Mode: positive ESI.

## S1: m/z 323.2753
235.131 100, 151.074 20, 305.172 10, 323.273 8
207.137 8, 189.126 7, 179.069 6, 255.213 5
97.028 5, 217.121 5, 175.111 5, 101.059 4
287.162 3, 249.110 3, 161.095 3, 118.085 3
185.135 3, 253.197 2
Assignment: Composition C20H36NO2+; not identified further. What was isolated is the M+1 isotope of that ion. tR 6.5 min.

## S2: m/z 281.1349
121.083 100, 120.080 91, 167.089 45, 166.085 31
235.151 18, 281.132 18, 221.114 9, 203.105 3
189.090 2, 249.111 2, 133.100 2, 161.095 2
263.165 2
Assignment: By mass alone: 120.080 C8H10N+. No confident formula. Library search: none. tR 7.0 min.

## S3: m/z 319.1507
319.150 100 "C18H23O5+ (precursor)", 301.142 10 "C18H21O4+", 301.178 8, 107.085 7 "C8H11+"
157.100 7 "C12H13+", 259.130 7 "C16H19O3+", 213.126 6 "C15H17O+", 173.095 6 "C12H13O+"
273.147 6 "C17H21O3+", 171.116 6 "C13H15+", 203.106 5 "C13H15O2+", 199.111 5 "C14H15O+"
93.069 5 "C7H9+", 241.122 5 "C16H17O2+", 177.091 5 "C11H13O2+", 227.142 5 "C16H19O+"
95.049 5 "C6H7O+", 255.136 5 "C17H19O2+"
Assignment: Composition C18H23O5+; not identified further. This scan alone may not settle the call. tR 6.5 min.

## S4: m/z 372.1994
117.054 100 "C5H9O3+", 305.137 94 "C17H21O5+", 337.199 76, 337.161 50 "C18H25O6+"
121.064 36 "C8H9O+", 217.121 34, 231.137 25 "C15H19O2+", 155.106 21 "C9H15O2+"
209.116 17 "C12H17O3+", 147.043 17 "C9H7O2+", 187.110 16 "C13H15O+", 277.142 15 "C16H21O4+"
293.173 15 "C17H25O4+", 245.116 14 "C15H17O3+", 253.105 13 "C13H17O5+", 251.163 13 "C15H23O3+"
249.147 12 "C15H21O3+", 89.059 12 "C4H9O2+"
Assignment: Tentative composition C18H30NO7+. tR 7.7 min.

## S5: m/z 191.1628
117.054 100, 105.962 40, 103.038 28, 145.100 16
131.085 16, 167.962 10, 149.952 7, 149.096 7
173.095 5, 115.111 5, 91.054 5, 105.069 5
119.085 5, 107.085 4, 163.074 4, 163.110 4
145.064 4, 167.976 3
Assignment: Tentative composition C10H23O3+. This spectrum alone may not be enough to confirm it. Much of the strong signal is not assigned to this ion. tR 6.6 min.

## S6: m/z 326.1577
207.100 100 "C12H15O3+", 291.157 37, 83.085 20 "C6H11+", 143.106 12 "C8H15O2+"
117.054 12 "C5H9O3+", 236.999 10, 285.003 10, 193.049 9 "C10H9O4+"
155.106 9 "C9H15O2+", 193.085 8 "C11H13O3+", 153.054 8 "C8H9O3+", 121.064 7 "C8H9O+"
251.126 7 "C14H19O4+", 179.069 6 "C10H11O3+", 326.154 6 "C16H24NO6+ (precursor)", 97.101 5 "C7H13+"
147.080 5 "C10H11O+", 231.100 5 "C14H15O3+"
Assignment: Tentative composition C16H24NO6+. tR 9.1 min.

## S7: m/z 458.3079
89.059 100, 395.277 80 "C23H39O5+", 133.085 64, 271.152 56 "C14H23O5+"
381.226 52 "C21H33O6+", 121.064 47 "C8H9O+", 147.080 42 "C10H11O+", 143.106 40 "C8H15O2+"
83.085 31 "C6H11+", 165.090 29 "C10H13O2+", 87.044 29 "C4H7O2+", 289.214 27
423.229 25, 177.111 22, 311.183 21 "C17H27O5+", 297.168 21 "C16H25O5+"
161.095 19 "C11H13O+", 133.064 18 "C9H9O+"
Assignment: Tentative composition C24H44NO7+. tR 8.9 min.

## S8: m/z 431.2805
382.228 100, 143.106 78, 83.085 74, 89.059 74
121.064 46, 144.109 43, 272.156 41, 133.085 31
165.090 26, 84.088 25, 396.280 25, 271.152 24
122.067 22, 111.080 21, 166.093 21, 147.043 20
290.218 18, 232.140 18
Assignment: Ion C22H40NO7+, likely [M+NH4]+ of C22H36O7; structure open. What was isolated is the M+1 isotope of that ion. tR 8.9 min.

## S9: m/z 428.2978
255.136 100, 107.085 40 "C8H11+", 361.199 39, 185.116 37 "C10H17O3+"
167.106 27 "C10H15O2+", 89.059 27, 393.262 25 "C23H37O5+", 97.101 15 "C7H13+"
111.080 14 "C7H11O+", 123.116 14 "C9H15+", 153.090 13 "C9H13O2+", 121.064 12 "C8H9O+"
410.261 12, 133.085 11, 147.079 9 "C10H11O+", 165.089 9 "C10H13O2+"
135.079 9 "C9H11O+", 83.085 9 "C6H11+"
Assignment: Tentative composition C23H42NO6+. tR 8.5 min.

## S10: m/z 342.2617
223.132 100, 307.225 74 "C19H31O3+", 209.116 73, 143.142 68 "C9H19O+"
121.064 56 "C8H9O+", 125.132 44 "C9H17+", 237.147 44, 83.085 38 "C6H11+"
183.101 35 "C10H15O3+", 135.079 35 "C9H11O+", 89.059 30, 199.026 29
147.079 28 "C10H11O+", 107.048 27 "C7H7O+", 251.163 20, 282.115 19
149.095 16 "C10H13O+", 95.085 15 "C7H11+"
Assignment: Ion C19H36NO4+, likely [M+NH4]+ of C19H32O4; structure open. tR 8.4 min.

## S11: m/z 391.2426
391.243 100 "C21H36NaO5+ (precursor)", 149.022 10 "C8H5O3+", 249.108 1 "C12H18NaO4+", 167.032 1 "C8H7O4+"
127.036 1 "C4H8NaO3+", 111.041 1 "C4H8NaO2+", 171.077 1 "C10H12NaO+"
Assignment: Ion C21H36NaO5+, likely [M+Na]+ of C21H36O5; structure open. tR 8.9 min.
Structure candidates for C21H36O5 [M+Na]+, most likely first: CCCCCCCc1ccc(OCCOCCOCCOCCO)cc1 (in silico) (0.08); 3-[2-hydroxy-3-(4-nonylphenoxy)propoxy]propane-1,2-diol, CCCCCCCCCc1ccc(OCC(O)COCC(O)CO)cc1 (0.04); OCCCCCCCCCc1ccc(OCCOCCOCCO)cc1 (in silico) (0.03); something else (0.85)

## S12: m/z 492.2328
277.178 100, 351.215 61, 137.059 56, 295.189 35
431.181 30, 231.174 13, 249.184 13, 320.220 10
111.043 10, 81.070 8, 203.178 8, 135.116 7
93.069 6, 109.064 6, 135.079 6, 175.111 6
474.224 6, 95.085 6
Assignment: Neutral losses: C2H8NO4P to 351.215. By mass alone: 137.059 C8H9O2+, 135.116 C10H15+, 135.079 C9H11O+, 111.043 C6H7O2+, 109.064 C7H9O+, 95.085 C7H11+, 93.069 C7H9+, 81.070 C6H9+. Candidate ion formulas, none certain: C27H35NNaO6+ (92% of fragment height). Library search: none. tR 7.7 min.

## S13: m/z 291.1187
291.119 100 "C14H20NaO5+ (precursor)", 137.095 9 "C9H13O+", 263.163 8, 273.184 7
179.106 7 "C11H15O2+", 99.043 5 "C5H7O2+", 273.148 5, 135.080 5 "C9H11O+"
107.085 5 "C8H11+", 145.100 5 "C11H13+", 231.136 5, 171.115 4 "C13H15+"
151.111 4 "C10H15O+", 259.132 4, 213.126 4, 189.126 4 "C13H17O+"
215.142 4, 245.153 4
Assignment: Ion C14H20NaO5+, likely [M+Na]+ of C14H20O5; structure open. Another ion of the same compound would help confirm this. tR 7.9 min.

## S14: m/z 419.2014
419.201 100 "C21H32NaO7+ (precursor)", 375.212 66 "C20H32NaO5+", 384.233 10, 155.067 3
401.191 2, 171.062 2, 127.036 2, 300.140 2
107.086 1, 93.070 1, 148.047 1, 121.065 1
Assignment: Ion C21H32NaO7+, likely [M+Na]+ of C21H32O7; structure open. tR 7.4 min.

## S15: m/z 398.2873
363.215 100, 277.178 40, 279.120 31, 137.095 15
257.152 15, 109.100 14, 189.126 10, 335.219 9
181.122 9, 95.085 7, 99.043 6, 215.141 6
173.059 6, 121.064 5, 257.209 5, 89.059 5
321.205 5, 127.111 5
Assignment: By mass alone: 137.095 C9H13O+, 121.064 C8H9O+, 109.100 C8H13+, 99.043 C5H7O2+, 95.085 C7H11+, 89.059 C4H9O2+. No confident formula. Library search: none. tR 8.3 min.

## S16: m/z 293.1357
293.136 100 "C16H21O5+ (precursor)", 197.080 43 "C10H13O4+", 261.111 21 "C15H17O4+", 275.164 19
233.116 18 "C14H17O3+", 187.111 16 "C13H15O+", 275.128 15, 173.095 15 "C12H13O+"
215.105 14 "C14H15O2+", 187.074 13 "C12H11O2+", 159.116 12 "C12H15+", 233.152 12
145.100 11 "C11H13+", 119.085 11 "C9H11+", 219.100 11 "C13H15O3+", 205.122 10 "C13H17O2+"
201.089 10 "C13H13O2+", 247.132 10 "C15H19O3+"
Assignment: Tentative composition C16H21O5+. tR 6.6 min.

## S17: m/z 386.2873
337.199 100, 143.106 88 "C8H15O2+", 83.085 72 "C6H11+", 227.126 61 "C12H19O4+"
121.064 60 "C8H9O+", 89.059 52, 133.085 47, 147.043 37 "C9H7O2+"
165.090 36 "C10H13O2+", 231.136 27, 267.157 27, 253.105 23
143.142 23 "C9H19O+", 111.080 21 "C7H11O+", 293.172 17, 125.132 16 "C9H17+"
133.064 16 "C9H9O+", 253.141 15
Assignment: Ion C21H40NO5+, likely [M+NH4]+ of C21H36O5; structure open. tR 8.8 min.

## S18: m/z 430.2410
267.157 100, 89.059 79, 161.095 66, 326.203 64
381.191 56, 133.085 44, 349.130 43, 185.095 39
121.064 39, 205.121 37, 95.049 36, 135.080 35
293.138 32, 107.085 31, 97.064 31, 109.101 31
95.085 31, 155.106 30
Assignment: Candidate ion formulas, none certain: C21H36NO8+ (79% of fragment height). Top candidate: [M+NH4]+ of C21H32O8. If C21H36NO8+: assigned ions: 267.157 C15H23O4+, 205.121 C13H17O2+, 185.095 C13H13O+, 161.095 C11H13O+, 155.106 C9H15O2+, 135.080 C9H11O+, 133.085 C6H13O3+, 121.064 C8H9O+, 109.101 C8H13+, 107.085 C8H11+, 97.064 C6H9O+, 95.085 C7H11+, 95.049 C6H7O+, 89.059 C4H9O2+. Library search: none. tR 7.1 min.

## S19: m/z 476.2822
409.220 100 "C22H33O7+", 187.111 62 "C13H15O+", 89.059 58 "C4H9O2+", 215.106 44 "C14H15O2+"
133.085 36 "C6H13O3+", 277.142 30, 321.168 30, 173.095 26 "C12H13O+"
259.131 23 "C16H19O3+", 441.246 21 "C23H37O8+", 291.158 17, 303.156 16
347.184 14, 231.137 12 "C15H19O2+", 365.195 12, 85.064 12 "C5H9O+"
189.090 11 "C12H13O2+", 200.082 10 "C13H12O2+•"
Assignment: Tentative composition C23H42NO9+. tR 6.6 min.
Structure candidates for C23H38O9 [M+NH4]+, most likely first: CCC(C)C(=O)OC1CC(O)C(O)C2C=C(O)C(C)C(CCC(O)CC(O)CC(=O)O)C12 (0.04); CCC(C)C(=O)OC1CC(O)C=C2C(O)C(O)C(C)C(CCC(O)CC(O)CC(=O)O)C21 (0.04); CCC(C)C(=O)OC1CC(O)C(O)C2=CC(O)C(C)C(CCC(O)CC(O)CC(=O)O)C21 (0.03); something else (0.89)

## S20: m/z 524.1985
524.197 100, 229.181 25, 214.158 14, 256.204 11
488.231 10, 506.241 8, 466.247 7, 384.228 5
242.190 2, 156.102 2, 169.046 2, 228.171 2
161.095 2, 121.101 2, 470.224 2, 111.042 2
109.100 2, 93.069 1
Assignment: By mass alone: 121.101 C9H13+, 109.100 C8H13+, 93.069 C7H9+. No confident formula. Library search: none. tR 7.7 min.

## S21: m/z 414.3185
89.059 100, 227.126 90 "C12H19O4+", 121.064 77 "C8H9O+", 153.126 71 "C10H17O+"
133.085 49, 379.250 42, 165.090 40 "C10H13O2+", 87.044 39 "C4H7O2+"
147.079 39 "C10H11O+", 197.152 38 "C12H21O2+", 171.137 34 "C10H19O2+", 83.085 30 "C6H11+"
135.116 29 "C10H15+", 379.202 24, 133.064 22 "C9H9O+", 99.043 22 "C5H7O2+"
209.116 21 "C12H17O3+", 414.319 21 "C23H44NO5+ (precursor)"
Assignment: Ion C23H44NO5+, likely [M+NH4]+ of C23H40O5; structure open. tR 9.2 min.

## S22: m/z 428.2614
165.090 100 "C10H13O2+", 197.116 68 "C11H17O3+", 95.048 28 "C6H7O+", 83.049 25 "C5H7O+"
109.064 22 "C7H9O+", 157.085 19 "C8H13O3+", 137.095 17 "C9H13O+", 123.116 17 "C9H15+"
95.085 17 "C7H11+", 317.209 15 "C20H29O3+", 214.143 15 "C11H20NO3+", 123.080 15 "C8H11O+"
139.111 14 "C9H15O+", 161.095 14 "C11H13O+", 107.085 13 "C8H11+", 393.262 13
125.059 12 "C7H9O2+", 89.059 12 "C4H9O2+"
Assignment: Ion C22H38NO7+, likely [M+H]+ of C22H37NO7; structure open. tR 8.2 min.

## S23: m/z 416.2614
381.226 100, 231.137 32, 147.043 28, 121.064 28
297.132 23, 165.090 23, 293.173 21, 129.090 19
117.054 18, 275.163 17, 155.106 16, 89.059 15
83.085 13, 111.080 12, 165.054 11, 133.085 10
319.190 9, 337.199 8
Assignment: Ion C21H38NO7+, likely [M+NH4]+ of C21H34O7; structure open. tR 7.6 min.

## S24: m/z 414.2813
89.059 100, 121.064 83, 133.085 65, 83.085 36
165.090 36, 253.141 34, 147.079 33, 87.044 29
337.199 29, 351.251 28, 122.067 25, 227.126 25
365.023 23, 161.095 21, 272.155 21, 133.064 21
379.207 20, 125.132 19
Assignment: By mass alone: 165.090 C10H13O2+, 133.085 C6H13O3+, 125.132 C9H17+, 121.064 C8H9O+, 89.059 C4H9O2+, 87.044 C4H7O2+, 83.085 C6H11+. Candidate ion formulas, none certain: C22H40NO6+ (76% of fragment height). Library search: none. tR 8.9 min.

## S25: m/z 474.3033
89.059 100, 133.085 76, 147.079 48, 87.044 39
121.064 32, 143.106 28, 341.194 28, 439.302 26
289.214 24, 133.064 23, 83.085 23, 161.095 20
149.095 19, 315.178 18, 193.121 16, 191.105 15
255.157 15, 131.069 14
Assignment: Candidate ion formulas, none certain: C24H44NO8+ (90% of fragment height). Top candidate: [M+NH4]+ of C24H40O8. If C24H44NO8+: assigned ions: 341.194 C18H29O6+, 315.178 C16H27O6+, 255.157 C14H23O4+, 193.121 C12H17O2+, 191.105 C12H15O2+, 161.095 C11H13O+, 149.095 C10H13O+, 147.079 C10H11O+, 143.106 C8H15O2+, 133.085 C6H13O3+, 133.064 C9H9O+, 131.069 C6H11O3+, 121.064 C8H9O+, 89.059 C4H9O2+, 87.044 C4H7O2+, 83.085 C6H11+. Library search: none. tR 9.1 min.

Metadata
Source given for the study: environmental samples
MS platform: Q Exactive
Study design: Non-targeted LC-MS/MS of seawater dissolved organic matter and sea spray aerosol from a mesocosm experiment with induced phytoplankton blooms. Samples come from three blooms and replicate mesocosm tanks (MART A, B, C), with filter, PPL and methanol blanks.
Bloom: 3
Setting: BEAST 2018 mesocosm experiment
Material: seawater dissolved organic matter
Extract: PPL solid-phase extraction
Data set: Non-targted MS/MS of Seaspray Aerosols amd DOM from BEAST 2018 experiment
